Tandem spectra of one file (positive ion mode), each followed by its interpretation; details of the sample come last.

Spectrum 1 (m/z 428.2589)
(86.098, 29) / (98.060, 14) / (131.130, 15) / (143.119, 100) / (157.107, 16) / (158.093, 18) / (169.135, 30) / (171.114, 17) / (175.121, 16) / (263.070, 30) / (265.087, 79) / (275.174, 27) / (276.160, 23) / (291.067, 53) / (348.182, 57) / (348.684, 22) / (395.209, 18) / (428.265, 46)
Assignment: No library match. No formula scored well. Small ions: 169.135 C9H17N2O+, 143.119 C7H15N2O+, 131.130 C5H15N4+. RT 200 s.

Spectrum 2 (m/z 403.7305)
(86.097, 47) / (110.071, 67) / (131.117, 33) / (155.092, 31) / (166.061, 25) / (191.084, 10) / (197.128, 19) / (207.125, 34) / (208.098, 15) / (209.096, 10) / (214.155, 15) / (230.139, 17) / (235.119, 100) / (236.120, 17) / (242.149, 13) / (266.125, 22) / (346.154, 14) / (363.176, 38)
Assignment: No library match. No formula scored well. Small ions: 86.097 C5H12N+. Possible markers: 86.097 (leucine or isoleucine immonium). RT 170 s.

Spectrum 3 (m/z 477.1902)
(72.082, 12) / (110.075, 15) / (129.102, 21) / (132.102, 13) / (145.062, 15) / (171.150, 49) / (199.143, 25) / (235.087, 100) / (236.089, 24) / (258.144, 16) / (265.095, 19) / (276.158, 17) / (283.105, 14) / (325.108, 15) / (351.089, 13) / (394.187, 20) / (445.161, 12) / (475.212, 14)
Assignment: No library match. No formula scored well. Small ions: 171.150 C9H19N2O+, 72.082 C4H10N+. RT 195 s.

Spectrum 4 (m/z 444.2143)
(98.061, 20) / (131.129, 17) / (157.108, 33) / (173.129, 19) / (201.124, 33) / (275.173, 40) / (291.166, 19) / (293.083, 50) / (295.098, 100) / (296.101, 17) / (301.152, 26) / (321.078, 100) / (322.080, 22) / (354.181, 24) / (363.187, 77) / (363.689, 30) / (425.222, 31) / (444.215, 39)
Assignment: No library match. No formula scored well. Small ions: 131.129 C5H15N4+. RT 203 s.

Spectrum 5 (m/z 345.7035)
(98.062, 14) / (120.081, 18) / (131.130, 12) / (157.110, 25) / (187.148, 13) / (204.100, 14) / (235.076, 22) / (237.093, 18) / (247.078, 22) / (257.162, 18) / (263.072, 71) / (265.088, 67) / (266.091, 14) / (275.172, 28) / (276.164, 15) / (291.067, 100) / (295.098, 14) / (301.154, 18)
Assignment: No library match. No formula scored well. Small ions: 131.130 C5H15N4+, 120.081 C8H10N+. Possible markers: 120.081 (phenylalanine immonium). RT 209 s.

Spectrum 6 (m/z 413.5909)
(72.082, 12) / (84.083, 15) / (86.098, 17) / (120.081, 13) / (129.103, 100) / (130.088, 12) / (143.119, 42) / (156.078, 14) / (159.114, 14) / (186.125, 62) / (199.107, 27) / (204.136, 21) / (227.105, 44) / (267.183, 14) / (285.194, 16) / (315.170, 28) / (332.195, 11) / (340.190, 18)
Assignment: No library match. No formula scored well. Small ions: 120.081 C8H10N+. RT 212 s.

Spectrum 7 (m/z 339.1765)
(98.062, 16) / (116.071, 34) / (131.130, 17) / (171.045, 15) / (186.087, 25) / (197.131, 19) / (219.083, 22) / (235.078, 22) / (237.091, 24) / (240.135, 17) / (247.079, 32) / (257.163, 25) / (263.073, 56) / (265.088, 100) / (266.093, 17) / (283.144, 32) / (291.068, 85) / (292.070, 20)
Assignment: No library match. No formula scored well. Small ions: 131.130 C5H15N4+, 116.071 C5H10NO2+. RT 213 s.

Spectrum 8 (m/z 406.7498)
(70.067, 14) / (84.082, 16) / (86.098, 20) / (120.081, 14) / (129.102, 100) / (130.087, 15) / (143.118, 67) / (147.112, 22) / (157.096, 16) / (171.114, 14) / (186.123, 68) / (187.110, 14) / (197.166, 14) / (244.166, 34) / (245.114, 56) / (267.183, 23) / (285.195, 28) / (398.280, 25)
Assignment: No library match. No formula scored well. Small ions: 147.112 C6H15N2O2+, 120.081 C8H10N+, 84.082 C5H10N+. Possible markers: 84.082 (lysine or pipecolate immonium). RT 198 s.

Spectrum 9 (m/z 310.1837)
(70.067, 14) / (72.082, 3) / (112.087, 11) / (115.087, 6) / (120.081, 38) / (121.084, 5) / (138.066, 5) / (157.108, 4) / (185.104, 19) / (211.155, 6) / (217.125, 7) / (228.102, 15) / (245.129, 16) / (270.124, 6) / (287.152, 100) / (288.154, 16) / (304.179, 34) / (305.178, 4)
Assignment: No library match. No formula scored well. Small ions: 120.081 C8H10N+, 115.087 C5H11N2O+. Possible markers: 120.081 (phenylalanine immonium). RT 204 s.

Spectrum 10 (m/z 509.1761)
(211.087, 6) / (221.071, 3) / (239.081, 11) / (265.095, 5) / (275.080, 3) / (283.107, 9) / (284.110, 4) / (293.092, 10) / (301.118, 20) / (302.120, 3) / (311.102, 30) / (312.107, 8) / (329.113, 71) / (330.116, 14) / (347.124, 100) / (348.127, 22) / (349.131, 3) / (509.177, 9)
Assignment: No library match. No formula scored well. Mass differences fit C6H10O5 to 347.124, C6H12O6 to 329.113. RT 153 s.

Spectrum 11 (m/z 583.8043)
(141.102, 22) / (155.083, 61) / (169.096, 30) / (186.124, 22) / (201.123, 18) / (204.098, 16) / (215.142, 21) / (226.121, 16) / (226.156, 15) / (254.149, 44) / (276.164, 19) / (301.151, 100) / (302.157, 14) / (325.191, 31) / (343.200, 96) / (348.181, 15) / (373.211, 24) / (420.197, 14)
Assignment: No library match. No formula scored well. RT 208 s.

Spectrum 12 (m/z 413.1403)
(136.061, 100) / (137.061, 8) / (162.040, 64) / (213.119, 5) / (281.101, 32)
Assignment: Likely N6-Threonylcarbamoyladenosine, CC(O)C(NC(=O)Nc1ncnc2c1ncn2C1OC(CO)C(O)C1O)C(=O)O (C15H20N6O8, [M+H]+). Likely class: Purine nucleosides. Confidence 0.75. RT 137 s.
Ranked candidates for C15H20N6O8 [M+H]+: N6-Threonylcarbamoyladenosine, CC(O)C(NC(=O)Nc1ncnc2c1ncn2C1OC(CO)C(O)C1O)C(=O)O: 0.75; none of these: 0.25

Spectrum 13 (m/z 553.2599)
(116.071, 14) <C5H10NO2+> / (164.106, 9) <C10H14NO+> / (170.081, 7) <C8H12NO3+> / (194.115, 9) / (212.126, 8) / (229.152, 19) / (230.139, 39) <C11H20NO4+> / (294.096, 18) <C14H16NO6+> / (307.165, 100) / (308.168, 14) / (337.174, 13) / (355.184, 34) <C17H27N2O6+> / (356.189, 8) / (373.196, 35) <C17H29N2O7+> / (392.193, 34) <C17H30NO9+> / (517.241, 36) <C23H37N2O11+> / (518.242, 13) / (535.248, 16) <C23H39N2O12+>
Assignment: Best ion formula, uncertain: C23H41N2O13+. Confidence 0.52. RT 94 s.

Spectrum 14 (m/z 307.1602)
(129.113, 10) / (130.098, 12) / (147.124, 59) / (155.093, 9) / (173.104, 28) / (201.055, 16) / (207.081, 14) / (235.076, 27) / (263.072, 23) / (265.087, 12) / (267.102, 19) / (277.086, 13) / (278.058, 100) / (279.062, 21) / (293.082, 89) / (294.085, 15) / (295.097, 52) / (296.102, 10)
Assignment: Reads as metal adduct ion. Confidence 0.56. RT 194 s.

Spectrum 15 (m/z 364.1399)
(111.045, 3) / (120.046, 8) <C7H6NO+> / (122.060, 3) / (129.102, 4) / (178.089, 2) / (205.050, 13) <C11H9O4+> / (206.081, 42) <C11H12NO3+> / (207.085, 5) / (224.092, 100) <C11H14NO4+> / (225.095, 11) / (263.142, 2) / (266.101, 3) / (364.143, 2) <precursor>
Assignment: Best ion formula, uncertain: C18H22NO7+. Confidence 0.73. RT 180 s.

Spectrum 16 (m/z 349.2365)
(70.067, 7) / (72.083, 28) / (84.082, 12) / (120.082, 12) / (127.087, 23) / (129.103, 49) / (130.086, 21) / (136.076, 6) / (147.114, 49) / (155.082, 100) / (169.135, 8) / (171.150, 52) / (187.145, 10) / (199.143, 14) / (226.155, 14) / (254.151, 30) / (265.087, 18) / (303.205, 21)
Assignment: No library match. No formula scored well. Small ions: 169.135 C9H17N2O+, 127.087 C6H11N2O+, 120.082 C8H10N+, 84.082 C5H10N+. RT 201 s.

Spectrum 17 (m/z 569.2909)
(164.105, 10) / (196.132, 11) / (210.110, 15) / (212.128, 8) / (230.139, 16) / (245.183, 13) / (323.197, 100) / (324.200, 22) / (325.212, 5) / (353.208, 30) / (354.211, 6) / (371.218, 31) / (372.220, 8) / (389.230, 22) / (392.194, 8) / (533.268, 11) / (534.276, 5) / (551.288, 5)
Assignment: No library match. No formula scored well. Mass differences fit 2 H2O to 533.268, C6H12O6 to 389.230. RT 163 s.

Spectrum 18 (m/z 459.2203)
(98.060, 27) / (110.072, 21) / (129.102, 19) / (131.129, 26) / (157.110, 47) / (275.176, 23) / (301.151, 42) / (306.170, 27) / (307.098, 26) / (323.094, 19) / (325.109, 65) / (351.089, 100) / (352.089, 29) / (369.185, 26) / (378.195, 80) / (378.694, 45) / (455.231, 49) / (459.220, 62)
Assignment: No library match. No formula scored well. Small ions: 131.129 C5H15N4+. RT 207 s.

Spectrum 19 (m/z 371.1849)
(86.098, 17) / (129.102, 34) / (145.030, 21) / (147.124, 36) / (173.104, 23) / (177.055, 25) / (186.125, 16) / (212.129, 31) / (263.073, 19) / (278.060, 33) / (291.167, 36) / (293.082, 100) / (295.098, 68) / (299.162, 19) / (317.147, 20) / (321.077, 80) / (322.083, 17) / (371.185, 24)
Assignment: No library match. No formula scored well. Small ions: 147.124 C5H15N4O+. RT 203 s.

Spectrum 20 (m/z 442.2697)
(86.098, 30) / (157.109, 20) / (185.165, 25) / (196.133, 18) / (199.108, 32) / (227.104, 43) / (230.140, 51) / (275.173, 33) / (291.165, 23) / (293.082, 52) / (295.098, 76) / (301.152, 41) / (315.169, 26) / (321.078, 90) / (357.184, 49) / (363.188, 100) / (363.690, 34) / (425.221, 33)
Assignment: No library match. No formula scored well. RT 207 s.

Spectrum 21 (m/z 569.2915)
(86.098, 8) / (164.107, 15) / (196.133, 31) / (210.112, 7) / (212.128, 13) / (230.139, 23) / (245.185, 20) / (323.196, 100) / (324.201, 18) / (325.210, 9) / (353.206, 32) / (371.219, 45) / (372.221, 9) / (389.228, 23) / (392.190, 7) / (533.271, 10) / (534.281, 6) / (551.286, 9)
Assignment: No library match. No formula scored well. Mass differences fit C6H12O6 to 389.228, C12H20O10 to 245.185. RT 114 s.

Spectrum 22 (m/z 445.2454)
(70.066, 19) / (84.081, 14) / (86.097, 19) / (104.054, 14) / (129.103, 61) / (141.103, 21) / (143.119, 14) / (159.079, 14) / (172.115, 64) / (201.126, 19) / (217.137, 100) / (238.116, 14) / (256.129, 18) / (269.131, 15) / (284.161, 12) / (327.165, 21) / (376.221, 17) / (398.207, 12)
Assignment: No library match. No formula scored well. Small ions: 143.119 C7H15N2O+, 141.103 C7H13N2O+, 129.103 C6H13N2O+, 86.097 C5H12N+, 84.081 C5H10N+, 70.066 C4H8N+. Possible markers: 86.097 (leucine or isoleucine immonium), 70.066 (proline immonium). RT 181 s.

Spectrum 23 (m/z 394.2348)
(72.082, 17) <C4H10N+> / (84.084, 7) / (86.098, 90) / (110.072, 12) / (120.082, 13) <C8H10N+> / (129.102, 14) <C6H13N2O+> / (136.075, 39) <C8H10NO+> / (164.104, 8) <C5H14N3O3+> / (165.055, 27) <C9H9O3+> / (182.082, 36) <C9H12NO3+> / (183.114, 8) <C9H15N2O2+> / (185.165, 100) <C10H21N2O+> / (194.117, 11) <C11H16NO2+> / (198.090, 7) / (213.160, 12) <C11H21N2O2+> / (230.137, 13) <C11H20NO4+> / (266.109, 6) / (281.149, 26) <C14H21N2O4+>
Assignment: Ion C20H32N3O5+, likely [M+H]+ of C20H31N3O5; structure open. Likely class: Polypeptides. Confidence 0.95. RT 185 s.
Ranked candidates for C20H31N3O5 [M+H]+: Ile-Val-Tyr, CCC(C)C(N)C(=O)NC(C(=O)NC(Cc1ccc(O)cc1)C(=O)O)C(C)C: 0.06; Val-Ile-Tyr, CCC(C)C(NC(=O)C(N)C(C)C)C(=O)NC(Cc1ccc(O)cc1)C(=O)O: 0.05; none of these: 0.89

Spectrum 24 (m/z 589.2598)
(120.080, 18) <C8H10N+> / (150.091, 8) <C9H12NO+> / (198.089, 10) <C10H14O4+•> / (230.118, 11) <C14H16NO2+> / (246.113, 7) <C14H16NO3+> / (264.123, 9) <C14H18NO4+> / (265.154, 28) <C14H21N2O3+> / (340.126, 8) / (341.150, 13) / (343.165, 100) <C16H25NO7+•> / (344.169, 17) / (373.176, 14) / (374.178, 6) / (391.187, 29) <C20H27N2O6+> / (409.197, 19) <C20H29N2O7+> / (426.180, 5) / (553.240, 12) <C26H37N2O11+> / (571.232, 5)
Assignment: Best ion formula, uncertain: C26H41N2O13+. Confidence 0.65. RT 98 s.

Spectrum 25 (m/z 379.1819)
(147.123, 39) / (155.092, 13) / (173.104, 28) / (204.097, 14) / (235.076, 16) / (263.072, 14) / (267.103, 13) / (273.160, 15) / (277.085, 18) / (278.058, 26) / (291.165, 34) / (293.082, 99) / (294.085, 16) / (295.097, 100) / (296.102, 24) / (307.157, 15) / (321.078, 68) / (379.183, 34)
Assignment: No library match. No formula scored well. Small ions: 147.123 C5H15N4O+. RT 193 s.

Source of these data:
Source given for the study: food metagenome
Acquired on: maXis
Method: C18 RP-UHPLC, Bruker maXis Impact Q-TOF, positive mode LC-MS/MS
Extract: ethanol
Material: food and beverage
Data set: Global Foodomics dataset 3500
Accession: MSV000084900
